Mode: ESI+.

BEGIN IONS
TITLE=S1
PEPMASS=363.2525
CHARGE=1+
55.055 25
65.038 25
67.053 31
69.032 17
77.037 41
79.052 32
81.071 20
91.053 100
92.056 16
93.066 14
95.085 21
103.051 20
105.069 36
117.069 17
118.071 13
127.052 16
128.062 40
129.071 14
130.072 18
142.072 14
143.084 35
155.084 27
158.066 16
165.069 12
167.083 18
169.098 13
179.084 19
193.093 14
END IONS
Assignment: The ion is C22H35O4+. This scan alone may not settle the call. (p = 0.97). Observed at 1.7 min.
Fragment ions: 55.055: C4H7+; 65.038: C5H5+; 67.053: C5H7+; 69.032: C4H5O+; 77.037: C6H5+; 81.071: C6H9+; 91.053: C7H7+; 95.085: C7H11+; 105.069: C8H9+; 117.069: C9H9+; 129.071: C10H9+; 143.084: C11H11+; 155.084: C12H11+; 165.069: C13H9+ (C9H26O4 lost); 179.084: C14H11+ (C8H24O4 lost)

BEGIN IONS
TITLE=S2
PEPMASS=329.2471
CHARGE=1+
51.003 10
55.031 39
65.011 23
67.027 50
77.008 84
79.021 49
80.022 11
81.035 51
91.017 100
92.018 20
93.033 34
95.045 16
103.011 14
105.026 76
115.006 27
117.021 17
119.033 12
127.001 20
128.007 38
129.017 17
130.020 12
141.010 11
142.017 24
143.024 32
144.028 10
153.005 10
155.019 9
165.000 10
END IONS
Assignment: The ion is C22H33O2+. This scan alone may not settle the call. Much of the strong signal is not assigned to this ion. Observed at 1.7 min.

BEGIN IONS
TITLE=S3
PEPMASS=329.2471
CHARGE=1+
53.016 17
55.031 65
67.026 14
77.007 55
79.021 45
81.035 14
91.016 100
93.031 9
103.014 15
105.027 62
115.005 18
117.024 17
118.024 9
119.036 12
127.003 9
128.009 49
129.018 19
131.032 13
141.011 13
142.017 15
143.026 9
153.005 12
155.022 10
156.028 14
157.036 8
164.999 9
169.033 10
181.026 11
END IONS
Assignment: The ion is C22H33O2+. This scan alone may not settle the call. Much of the strong signal is not assigned to this ion. Observed at 1.7 min.

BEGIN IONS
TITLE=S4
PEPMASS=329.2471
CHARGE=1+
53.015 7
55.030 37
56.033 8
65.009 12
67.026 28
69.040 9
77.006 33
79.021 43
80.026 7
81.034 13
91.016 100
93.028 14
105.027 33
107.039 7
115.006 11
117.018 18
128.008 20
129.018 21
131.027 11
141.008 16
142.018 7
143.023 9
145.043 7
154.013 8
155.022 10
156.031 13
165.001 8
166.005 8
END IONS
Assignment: The ion is C22H33O2+. This scan alone may not settle the call. Much of the strong signal is not assigned to this ion. Observed at 1.7 min.

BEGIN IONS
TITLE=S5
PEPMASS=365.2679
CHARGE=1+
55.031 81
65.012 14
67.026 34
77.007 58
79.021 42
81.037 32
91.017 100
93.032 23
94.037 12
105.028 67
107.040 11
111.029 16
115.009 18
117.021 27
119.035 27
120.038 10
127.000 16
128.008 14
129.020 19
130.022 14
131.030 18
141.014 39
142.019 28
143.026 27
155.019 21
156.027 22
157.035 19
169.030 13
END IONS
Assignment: The ion is C22H37O4+. This scan alone may not settle the call. Much of the strong signal is not assigned to this ion. Observed at 1.7 min.

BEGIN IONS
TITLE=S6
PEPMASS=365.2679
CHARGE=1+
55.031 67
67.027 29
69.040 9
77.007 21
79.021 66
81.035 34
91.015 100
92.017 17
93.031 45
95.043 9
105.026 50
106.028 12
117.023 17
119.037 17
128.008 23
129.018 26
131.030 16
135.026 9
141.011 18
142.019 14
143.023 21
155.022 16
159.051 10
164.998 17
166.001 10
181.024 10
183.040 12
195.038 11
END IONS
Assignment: The ion is C22H37O4+. This scan alone may not settle the call. Much of the strong signal is not assigned to this ion. Observed at 1.7 min.

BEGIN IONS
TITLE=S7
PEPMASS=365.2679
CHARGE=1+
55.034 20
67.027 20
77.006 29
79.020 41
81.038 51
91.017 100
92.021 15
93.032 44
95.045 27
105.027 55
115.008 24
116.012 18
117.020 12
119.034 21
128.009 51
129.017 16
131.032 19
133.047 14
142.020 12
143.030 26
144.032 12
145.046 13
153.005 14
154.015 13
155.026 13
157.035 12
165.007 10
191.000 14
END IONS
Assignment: The ion is C22H37O4+. This scan alone may not settle the call. Much of the strong signal is not assigned to this ion. Observed at 1.7 min.

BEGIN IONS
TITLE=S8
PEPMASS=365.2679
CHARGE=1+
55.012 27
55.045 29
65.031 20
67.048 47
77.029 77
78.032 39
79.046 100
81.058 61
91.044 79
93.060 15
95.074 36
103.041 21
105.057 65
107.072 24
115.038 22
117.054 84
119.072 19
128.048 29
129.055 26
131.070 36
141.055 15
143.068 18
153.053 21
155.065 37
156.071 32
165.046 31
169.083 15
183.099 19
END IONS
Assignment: The ion is C22H37O4+. This scan alone may not settle the call. Much of the strong signal is not assigned to this ion. Observed at 1.7 min.

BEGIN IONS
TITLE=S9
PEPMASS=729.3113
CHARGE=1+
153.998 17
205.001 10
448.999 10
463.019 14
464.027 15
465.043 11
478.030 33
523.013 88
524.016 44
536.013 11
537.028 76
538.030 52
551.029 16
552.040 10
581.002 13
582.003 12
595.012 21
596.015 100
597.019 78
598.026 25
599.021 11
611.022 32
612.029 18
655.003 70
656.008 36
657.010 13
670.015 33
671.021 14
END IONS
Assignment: Ion formula probably C34H45N6O12+. This scan alone may not settle the call. Much of the strong signal is not assigned to this ion. Observed at 1.7 min.

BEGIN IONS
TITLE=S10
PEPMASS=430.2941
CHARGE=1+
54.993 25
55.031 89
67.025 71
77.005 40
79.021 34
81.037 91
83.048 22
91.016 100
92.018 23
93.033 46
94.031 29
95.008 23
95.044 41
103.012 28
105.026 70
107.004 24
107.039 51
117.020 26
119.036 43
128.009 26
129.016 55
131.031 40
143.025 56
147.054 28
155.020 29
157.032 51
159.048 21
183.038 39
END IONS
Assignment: Ion formula probably C26H40NO4+. This scan alone may not settle the call. Much of the strong signal is not assigned to this ion. Observed at 1.7 min.

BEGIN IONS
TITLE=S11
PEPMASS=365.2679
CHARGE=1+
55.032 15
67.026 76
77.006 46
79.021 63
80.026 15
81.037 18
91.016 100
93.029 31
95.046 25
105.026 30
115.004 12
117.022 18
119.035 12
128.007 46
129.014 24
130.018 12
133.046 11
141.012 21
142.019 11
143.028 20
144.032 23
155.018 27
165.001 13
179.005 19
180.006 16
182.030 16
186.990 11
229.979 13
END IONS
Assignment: The ion is C22H37O4+. This scan alone may not settle the call. Much of the strong signal is not assigned to this ion. Observed at 1.7 min.

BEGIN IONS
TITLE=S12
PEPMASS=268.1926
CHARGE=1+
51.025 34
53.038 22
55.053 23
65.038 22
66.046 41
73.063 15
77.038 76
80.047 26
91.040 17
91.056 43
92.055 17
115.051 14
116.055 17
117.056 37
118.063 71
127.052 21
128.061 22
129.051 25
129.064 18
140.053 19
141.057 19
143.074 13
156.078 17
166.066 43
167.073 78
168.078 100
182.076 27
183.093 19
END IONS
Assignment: Fragments with one fitting formula: 55.053 C4H7+. Observed at 1.8 min.

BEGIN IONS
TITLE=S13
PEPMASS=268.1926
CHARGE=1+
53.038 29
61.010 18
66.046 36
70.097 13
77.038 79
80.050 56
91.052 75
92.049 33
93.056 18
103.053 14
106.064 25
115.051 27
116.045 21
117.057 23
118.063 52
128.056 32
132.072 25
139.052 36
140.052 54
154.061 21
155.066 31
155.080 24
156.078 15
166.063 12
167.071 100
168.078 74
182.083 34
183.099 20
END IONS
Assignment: Fragments with one fitting formula: 80.050 C5H6N+. Observed at 1.8 min.

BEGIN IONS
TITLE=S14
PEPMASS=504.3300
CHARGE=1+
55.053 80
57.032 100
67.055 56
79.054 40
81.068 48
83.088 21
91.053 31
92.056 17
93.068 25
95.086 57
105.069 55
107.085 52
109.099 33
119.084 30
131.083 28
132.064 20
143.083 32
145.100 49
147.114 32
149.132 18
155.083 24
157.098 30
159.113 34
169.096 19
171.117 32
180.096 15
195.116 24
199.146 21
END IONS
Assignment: C29H46NO6+; most likely C29H45NO6 as [M+H]+. No structure assigned. (p = 0.76). Observed at 1.8 min.
Fragment ions: 55.053: C4H7+; 57.032: C3H5O+; 67.055: C5H7+; 79.054: C6H7+; 81.068: C6H9+; 91.053: C7H7+; 95.086: C7H11+; 105.069: C8H9+; 107.085: C8H11+; 109.099: C8H13+; 119.084: C9H11+; 132.064: C5H10NO3+; 145.100: C11H13+; 149.132: C11H17+; 171.117: C13H15+; 195.116: C15H15+; 199.146: C15H19+

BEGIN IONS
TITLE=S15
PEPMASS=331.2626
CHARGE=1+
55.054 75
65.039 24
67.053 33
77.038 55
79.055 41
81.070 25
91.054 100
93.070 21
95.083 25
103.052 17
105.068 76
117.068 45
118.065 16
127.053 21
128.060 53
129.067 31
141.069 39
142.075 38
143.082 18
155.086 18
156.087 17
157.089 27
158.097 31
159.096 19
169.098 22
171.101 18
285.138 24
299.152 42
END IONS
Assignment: Ion formula probably C22H35O2+. This scan alone may not settle the call. (p = 0.85). Observed at 1.8 min.
Fragment ions: 55.054: C4H7+; 65.039: C5H5+; 67.053: C5H7+; 77.038: C6H5+; 79.055: C6H7+; 81.070: C6H9+; 91.054: C7H7+; 93.070: C7H9+; 105.068: C8H9+; 127.053: C10H7+; 141.069: C11H9+ (C11H26O2 lost); 155.086: C12H11+ (C10H24O2 lost)

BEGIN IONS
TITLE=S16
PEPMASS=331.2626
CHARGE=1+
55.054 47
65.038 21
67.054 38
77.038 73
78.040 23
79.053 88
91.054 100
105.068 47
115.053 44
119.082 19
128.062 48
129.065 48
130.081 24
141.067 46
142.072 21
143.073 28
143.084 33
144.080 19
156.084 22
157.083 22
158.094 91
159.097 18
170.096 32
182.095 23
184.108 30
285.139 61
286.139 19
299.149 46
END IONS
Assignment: Ion formula probably C22H35O2+. Much of the strong signal is not assigned to this ion. Observed at 1.8 min.

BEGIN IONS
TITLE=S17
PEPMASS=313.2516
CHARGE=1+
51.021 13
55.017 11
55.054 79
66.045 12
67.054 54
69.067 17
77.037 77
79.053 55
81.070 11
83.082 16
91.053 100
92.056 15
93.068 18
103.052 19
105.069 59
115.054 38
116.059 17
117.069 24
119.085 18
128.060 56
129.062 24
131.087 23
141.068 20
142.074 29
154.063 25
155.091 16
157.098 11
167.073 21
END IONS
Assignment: C22H33O+; most likely C22H32O as [M+H]+. No structure assigned. (p = 0.82). Observed at 1.8 min.
Fragment ions: 55.017: C3H3O+; 55.054: C4H7+; 67.054: C5H7+; 77.037: C6H5+; 79.053: C6H7+; 81.070: C6H9+; 91.053: C7H7+; 93.068: C7H9+; 103.052: C8H7+; 105.069: C8H9+; 115.054: C9H7+ (C13H26O lost); 117.069: C9H9+ (C13H24O lost); 119.085: C9H11+ (C13H22O lost); 141.068: C11H9+ (C11H24O lost)

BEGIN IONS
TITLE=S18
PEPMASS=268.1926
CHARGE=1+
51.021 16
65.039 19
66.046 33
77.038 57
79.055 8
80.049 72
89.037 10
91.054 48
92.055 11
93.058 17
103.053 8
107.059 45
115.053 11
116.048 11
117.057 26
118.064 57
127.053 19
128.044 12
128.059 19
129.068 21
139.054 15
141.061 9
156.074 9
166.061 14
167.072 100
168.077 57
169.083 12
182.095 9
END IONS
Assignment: Fragments with one fitting formula: 79.055 C6H7+, 77.038 C6H5+, 65.039 C5H5+. Observed at 1.8 min.

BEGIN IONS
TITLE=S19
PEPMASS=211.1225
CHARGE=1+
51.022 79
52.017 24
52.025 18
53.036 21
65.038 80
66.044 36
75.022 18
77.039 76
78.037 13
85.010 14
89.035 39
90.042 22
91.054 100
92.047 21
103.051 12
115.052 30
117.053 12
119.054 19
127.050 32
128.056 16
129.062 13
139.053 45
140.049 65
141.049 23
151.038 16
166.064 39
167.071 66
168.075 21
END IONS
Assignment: C14H15N2+; most likely C14H14N2 as [M+H]+. No structure assigned. (p = 0.87). Observed at 1.9 min.
Structure candidates for C14H14N2 [M+H]+, most likely first: 0.07 N,N-diphenylaziridin-1-amine, c1ccc(N(c2ccccc2)N2CC2)cc1; 0.05 2-ethenyl-1,1-diphenylhydrazine, C=CNN(c1ccccc1)c1ccccc1; 0.88 not listed
Fragment ions: 51.022: C4H3+ (C10H12N2 lost); 52.017: C3H2N+ (C11H13N lost); 65.038: C5H5+ (C9H10N2 lost); 77.039: C6H5+ (C8H10N2 lost); 91.054: C7H7+ (C7H8N2 lost); 139.053: C11H7+ (C3H8N2 lost); 140.049: C10H6N+ (C4H9N lost); 166.064: C12H8N+ (C2H7N lost)

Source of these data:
Species: Antarctic bacteria
MS platform: Agilent QTOF
Sample: medium: CGA
Dataset: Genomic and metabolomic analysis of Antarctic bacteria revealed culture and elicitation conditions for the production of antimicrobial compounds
